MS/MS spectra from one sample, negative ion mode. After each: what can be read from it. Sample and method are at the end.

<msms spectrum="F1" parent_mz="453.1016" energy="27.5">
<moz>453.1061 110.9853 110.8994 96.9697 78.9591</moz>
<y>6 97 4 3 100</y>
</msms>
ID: Likely formula C13H27O15P ([M-H]-, ion C13H26O15P-).
Fragment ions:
  78.9591 O3P-
  110.9853 CH4O4P-
  453.1061 precursor

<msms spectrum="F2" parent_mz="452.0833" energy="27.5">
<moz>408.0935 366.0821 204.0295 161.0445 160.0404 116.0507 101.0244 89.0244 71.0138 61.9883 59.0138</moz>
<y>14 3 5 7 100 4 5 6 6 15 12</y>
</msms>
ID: Precursor loses CO2 to 408.0935. Fragments with one fitting formula: 89.0244 C3H5O3-, 71.0138 C3H3O2-, 59.0138 C2H3O2-. No confident formula. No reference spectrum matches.

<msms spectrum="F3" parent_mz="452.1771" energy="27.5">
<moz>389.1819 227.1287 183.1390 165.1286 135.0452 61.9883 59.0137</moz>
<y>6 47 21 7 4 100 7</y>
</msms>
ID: Fragments with one fitting formula: 165.1286 C11H17O-, 59.0137 C2H3O2-. No confident formula. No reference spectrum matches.

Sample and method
Species named by the depositors: Pterocarpus macrocarpus
Mass spectrometer: Q Exactive
Dataset: Reference metabolome of Pterocarpus macrocarpus, several tissues, redundant spectra removed
